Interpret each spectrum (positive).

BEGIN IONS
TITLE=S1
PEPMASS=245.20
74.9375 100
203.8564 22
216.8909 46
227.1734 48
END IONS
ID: Reads as inorganic or metal-containing ion. This scan alone may not settle the call. (p = 0.78). tR 14.4 min.

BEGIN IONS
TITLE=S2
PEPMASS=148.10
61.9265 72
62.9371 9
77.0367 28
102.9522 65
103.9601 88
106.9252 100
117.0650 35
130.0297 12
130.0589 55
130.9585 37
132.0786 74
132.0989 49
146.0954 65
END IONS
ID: Reads as inorganic or metal-containing ion. This scan alone may not settle the call. (p = 0.78). tR 14.4 min.

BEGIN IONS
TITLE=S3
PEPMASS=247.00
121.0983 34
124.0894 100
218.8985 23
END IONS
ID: Reads as inorganic or metal-containing ion. This scan alone may not settle the call. (p = 0.78). tR 14.5 min.

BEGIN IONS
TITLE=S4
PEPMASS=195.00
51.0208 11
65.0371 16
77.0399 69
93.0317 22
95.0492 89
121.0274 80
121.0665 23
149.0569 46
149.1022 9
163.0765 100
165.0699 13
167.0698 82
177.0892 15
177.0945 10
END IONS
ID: Unassigned. tR 14.2 min.

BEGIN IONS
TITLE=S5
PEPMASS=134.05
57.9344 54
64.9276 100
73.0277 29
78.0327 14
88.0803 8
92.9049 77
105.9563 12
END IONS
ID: Reads as inorganic or metal-containing ion. (p = 0.80). tR 14.2 min.

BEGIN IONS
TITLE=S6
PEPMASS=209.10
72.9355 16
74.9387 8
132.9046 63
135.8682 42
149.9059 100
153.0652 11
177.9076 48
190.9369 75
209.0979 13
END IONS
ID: Reads as inorganic or metal-containing ion. (p = 0.80). tR 14.4 min.

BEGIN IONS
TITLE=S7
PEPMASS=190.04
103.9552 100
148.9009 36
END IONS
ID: Reads as inorganic or metal-containing ion. This scan alone may not settle the call. (p = 0.78). tR 14.2 min.

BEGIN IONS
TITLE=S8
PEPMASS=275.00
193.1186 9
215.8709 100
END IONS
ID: Reads as inorganic or metal-containing ion. This scan alone may not settle the call. (p = 0.78). tR 14.5 min.

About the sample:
Instrument: ABI Sciex 5600 TripleTOF
Preparation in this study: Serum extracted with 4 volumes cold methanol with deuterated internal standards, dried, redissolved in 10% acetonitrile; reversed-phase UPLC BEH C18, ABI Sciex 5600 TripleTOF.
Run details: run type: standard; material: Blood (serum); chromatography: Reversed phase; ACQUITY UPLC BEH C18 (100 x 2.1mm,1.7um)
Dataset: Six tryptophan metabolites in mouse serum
